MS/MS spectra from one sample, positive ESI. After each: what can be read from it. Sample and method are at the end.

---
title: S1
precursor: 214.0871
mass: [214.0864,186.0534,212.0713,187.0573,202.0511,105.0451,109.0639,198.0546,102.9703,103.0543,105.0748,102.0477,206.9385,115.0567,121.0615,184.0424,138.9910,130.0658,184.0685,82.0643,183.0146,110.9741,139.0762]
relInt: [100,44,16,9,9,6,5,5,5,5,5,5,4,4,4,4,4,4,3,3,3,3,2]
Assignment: Ion formula probably C13H12NO2+. Confidence 0.76. It comes off at 134 s.
Fragment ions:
- 214.0864: precursor
- 198.0546: C12H8NO2+ (CH4 lost)
- 186.0534: C11H8NO2+ (C2H4 lost)
- 130.0658: C9H8N+ (C4H4O2 lost)
- 109.0639: C7H9O+ (C6H3NO lost)
- 103.0543: C8H7+ (C5H5NO2 lost)
- 82.0643: C5H8N+ (C8H4O2 lost)

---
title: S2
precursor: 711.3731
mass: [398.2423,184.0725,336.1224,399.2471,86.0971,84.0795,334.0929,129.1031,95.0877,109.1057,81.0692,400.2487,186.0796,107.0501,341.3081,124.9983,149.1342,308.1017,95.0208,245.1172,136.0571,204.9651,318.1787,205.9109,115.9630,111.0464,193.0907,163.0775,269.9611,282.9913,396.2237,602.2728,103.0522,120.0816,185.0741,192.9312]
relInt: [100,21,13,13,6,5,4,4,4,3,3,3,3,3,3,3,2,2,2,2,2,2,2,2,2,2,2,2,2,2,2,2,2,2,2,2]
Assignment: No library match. No confident formula. Small ions: 86.0971 C5H12N+, 84.0795 C5H10N+. It comes off at 169 s.

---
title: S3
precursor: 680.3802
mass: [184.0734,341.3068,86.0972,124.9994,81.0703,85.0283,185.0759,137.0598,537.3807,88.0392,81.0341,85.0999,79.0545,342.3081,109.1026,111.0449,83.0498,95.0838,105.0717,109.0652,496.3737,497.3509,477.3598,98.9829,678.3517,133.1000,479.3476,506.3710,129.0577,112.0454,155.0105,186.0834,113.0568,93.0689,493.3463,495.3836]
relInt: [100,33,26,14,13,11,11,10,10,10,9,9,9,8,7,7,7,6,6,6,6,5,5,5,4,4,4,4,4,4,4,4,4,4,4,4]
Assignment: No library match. No confident formula. Small ions: 109.1026 C8H13+, 88.0392 C3H6NO2+, 86.0972 C5H12N+, 85.0999 C6H13+, 81.0703 C6H9+, 79.0545 C6H7+. It comes off at 207 s.

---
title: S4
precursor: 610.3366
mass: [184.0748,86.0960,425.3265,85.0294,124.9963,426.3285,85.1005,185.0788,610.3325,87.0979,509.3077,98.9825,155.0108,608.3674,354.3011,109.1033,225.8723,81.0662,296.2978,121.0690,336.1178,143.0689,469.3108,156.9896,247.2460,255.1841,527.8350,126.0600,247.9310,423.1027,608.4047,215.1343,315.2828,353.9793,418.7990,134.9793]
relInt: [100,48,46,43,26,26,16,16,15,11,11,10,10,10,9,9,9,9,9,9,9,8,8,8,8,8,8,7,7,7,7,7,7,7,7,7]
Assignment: Ion formula probably C28H53NO11P+. This scan alone may not settle the call. Confidence 0.83. It comes off at 172 s.
Fragment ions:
- 610.3325: precursor
- 509.3077: C28H45O8+ (H8NO3P lost)
- 469.3108: C26H46O5P+ (C2H7NO6 lost)
- 425.3265: C25H45O5+ (C3H8NO6P lost)
- 354.3011: C21H40NO3+
- 296.2978: C19H38NO+
- 156.9896: C2H6O6P+
- 155.0108: C3H8O5P+
- 143.0689: C7H11O3+
- 86.0960: C5H12N+
- 85.1005: C6H13+
- 85.0294: C4H5O2+

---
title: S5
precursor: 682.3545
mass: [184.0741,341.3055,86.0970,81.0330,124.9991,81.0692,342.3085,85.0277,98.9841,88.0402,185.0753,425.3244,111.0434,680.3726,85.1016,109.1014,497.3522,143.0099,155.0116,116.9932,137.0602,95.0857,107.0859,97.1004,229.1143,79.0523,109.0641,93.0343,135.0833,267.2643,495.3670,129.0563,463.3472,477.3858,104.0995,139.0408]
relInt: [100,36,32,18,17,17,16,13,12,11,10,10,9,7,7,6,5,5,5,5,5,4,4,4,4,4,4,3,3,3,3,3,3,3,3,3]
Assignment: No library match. No confident formula. Small ions: 109.1014 C8H13+, 88.0402 C3H6NO2+, 86.0970 C5H12N+, 85.1016 C6H13+. It comes off at 204 s.

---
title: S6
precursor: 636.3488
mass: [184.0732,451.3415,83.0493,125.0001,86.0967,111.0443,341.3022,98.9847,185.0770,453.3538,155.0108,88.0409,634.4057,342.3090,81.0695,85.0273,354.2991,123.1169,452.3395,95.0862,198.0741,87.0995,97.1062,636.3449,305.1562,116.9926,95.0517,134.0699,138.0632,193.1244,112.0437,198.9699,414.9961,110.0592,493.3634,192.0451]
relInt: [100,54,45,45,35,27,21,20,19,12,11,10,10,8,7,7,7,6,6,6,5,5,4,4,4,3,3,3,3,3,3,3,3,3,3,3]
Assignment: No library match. No confident formula. Small ions: 95.0862 C7H11+, 88.0409 C3H6NO2+, 86.0967 C5H12N+. It comes off at 216 s.

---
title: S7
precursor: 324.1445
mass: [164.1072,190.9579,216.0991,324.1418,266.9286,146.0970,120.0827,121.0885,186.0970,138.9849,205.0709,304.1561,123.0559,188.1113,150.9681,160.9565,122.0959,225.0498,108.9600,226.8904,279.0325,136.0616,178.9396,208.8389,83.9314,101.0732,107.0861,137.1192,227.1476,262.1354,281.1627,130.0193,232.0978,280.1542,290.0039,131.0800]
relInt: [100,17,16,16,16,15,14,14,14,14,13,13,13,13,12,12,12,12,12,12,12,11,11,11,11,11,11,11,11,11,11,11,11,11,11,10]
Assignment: Ion formula probably C16H22NO6+. This scan alone may not settle the call. It comes off at 133 s.

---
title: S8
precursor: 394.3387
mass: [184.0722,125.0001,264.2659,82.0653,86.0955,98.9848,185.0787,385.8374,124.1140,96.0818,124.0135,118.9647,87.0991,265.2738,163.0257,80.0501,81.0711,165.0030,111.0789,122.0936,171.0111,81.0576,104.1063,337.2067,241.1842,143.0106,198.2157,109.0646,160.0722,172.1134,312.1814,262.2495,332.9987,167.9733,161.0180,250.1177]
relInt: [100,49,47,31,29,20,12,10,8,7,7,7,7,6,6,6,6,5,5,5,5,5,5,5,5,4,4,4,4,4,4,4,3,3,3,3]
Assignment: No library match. No confident formula. Small ions: 96.0818 C6H10N+, 86.0955 C5H12N+, 82.0653 C5H8N+, 81.0711 C6H9+, 80.0501 C5H6N+. It comes off at 315 s.

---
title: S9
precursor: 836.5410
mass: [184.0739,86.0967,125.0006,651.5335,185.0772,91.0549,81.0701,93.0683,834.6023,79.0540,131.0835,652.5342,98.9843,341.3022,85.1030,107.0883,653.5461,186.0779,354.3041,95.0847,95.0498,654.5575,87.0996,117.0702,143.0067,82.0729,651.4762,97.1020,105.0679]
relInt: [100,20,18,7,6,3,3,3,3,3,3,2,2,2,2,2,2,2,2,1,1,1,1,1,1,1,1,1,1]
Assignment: Likely formula C46H78NO10P ([M+H]+, ion C46H79NO10P+). Likely class: Glycerophospholipids. This scan alone may not settle the call. Confidence 0.86. It comes off at 271 s.
Fragment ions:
- 125.0006: C2H6O4P+
- 86.0967: C5H12N+

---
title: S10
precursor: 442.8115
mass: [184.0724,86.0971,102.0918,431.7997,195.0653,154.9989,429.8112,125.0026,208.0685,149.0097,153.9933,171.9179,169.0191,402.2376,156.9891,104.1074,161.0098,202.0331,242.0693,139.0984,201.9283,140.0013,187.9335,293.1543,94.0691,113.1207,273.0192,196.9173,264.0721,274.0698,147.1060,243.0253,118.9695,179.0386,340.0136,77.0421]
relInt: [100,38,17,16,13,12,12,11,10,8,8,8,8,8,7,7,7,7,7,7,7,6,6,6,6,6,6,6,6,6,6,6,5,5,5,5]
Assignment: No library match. No confident formula. Small ions: 104.1074 C5H14NO+, 86.0971 C5H12N+. It comes off at 315 s.

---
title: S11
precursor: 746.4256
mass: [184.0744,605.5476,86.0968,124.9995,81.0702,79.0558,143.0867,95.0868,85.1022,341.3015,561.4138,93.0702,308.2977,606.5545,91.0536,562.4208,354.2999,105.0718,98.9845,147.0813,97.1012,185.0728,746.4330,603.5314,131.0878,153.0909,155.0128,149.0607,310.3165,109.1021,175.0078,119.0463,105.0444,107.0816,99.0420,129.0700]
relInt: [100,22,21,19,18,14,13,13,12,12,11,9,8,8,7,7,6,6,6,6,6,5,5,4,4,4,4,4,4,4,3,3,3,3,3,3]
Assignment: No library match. No confident formula. Small ions: 97.1012 C7H13+, 95.0868 C7H11+, 93.0702 C7H9+, 86.0968 C5H12N+, 85.1022 C6H13+, 81.0702 C6H9+, 79.0558 C6H7+. It comes off at 224 s.

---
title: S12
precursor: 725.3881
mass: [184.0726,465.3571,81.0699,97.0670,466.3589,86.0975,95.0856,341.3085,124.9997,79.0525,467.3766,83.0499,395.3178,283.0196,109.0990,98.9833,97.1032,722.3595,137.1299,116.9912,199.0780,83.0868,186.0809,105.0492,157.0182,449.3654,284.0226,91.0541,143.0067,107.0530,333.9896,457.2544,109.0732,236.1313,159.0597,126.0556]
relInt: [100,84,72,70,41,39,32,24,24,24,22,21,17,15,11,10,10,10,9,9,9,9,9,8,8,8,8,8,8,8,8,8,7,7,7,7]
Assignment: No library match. No confident formula. Small ions: 86.0975 C5H12N+, 83.0868 C6H11+. It comes off at 229 s.

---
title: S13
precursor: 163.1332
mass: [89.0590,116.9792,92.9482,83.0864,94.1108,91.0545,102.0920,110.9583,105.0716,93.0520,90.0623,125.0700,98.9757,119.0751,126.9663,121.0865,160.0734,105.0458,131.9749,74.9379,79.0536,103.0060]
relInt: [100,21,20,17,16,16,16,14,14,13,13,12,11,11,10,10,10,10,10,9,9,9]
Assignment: Likely formula C8H18O3 ([M+H]+, ion C8H19O3+). Some main peaks are unassigned, so the spectrum may be mixed. It comes off at 145 s.

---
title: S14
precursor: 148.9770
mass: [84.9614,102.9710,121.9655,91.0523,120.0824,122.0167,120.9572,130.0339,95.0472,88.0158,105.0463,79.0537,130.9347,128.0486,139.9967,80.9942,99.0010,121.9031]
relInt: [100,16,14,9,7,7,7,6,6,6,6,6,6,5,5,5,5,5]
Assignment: Likely inorganic or metal-containing ion. This scan alone may not settle the call. Confidence 0.78. It comes off at 39 s.

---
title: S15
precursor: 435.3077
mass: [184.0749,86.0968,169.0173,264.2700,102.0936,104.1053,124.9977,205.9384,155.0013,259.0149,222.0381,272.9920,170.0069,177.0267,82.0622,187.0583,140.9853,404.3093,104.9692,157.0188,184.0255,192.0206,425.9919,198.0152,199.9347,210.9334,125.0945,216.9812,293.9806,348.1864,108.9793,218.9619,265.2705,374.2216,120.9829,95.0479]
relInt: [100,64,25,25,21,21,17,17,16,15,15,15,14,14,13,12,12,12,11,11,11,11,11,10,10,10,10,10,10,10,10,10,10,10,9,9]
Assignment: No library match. No confident formula. Small ions: 86.0968 C5H12N+. It comes off at 315 s.

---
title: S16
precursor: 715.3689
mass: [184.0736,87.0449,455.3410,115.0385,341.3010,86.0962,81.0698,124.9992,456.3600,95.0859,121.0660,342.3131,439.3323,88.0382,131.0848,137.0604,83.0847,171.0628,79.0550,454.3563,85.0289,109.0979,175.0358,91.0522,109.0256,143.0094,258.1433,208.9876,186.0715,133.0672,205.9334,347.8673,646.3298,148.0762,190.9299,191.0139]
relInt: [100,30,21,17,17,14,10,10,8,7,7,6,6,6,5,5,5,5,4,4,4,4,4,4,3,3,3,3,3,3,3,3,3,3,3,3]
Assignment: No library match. No confident formula. Small ions: 95.0859 C7H11+, 88.0382 C3H6NO2+, 87.0449 C4H7O2+, 86.0962 C5H12N+. It comes off at 214 s.

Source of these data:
Instrument: maXis
Run type: blank
Data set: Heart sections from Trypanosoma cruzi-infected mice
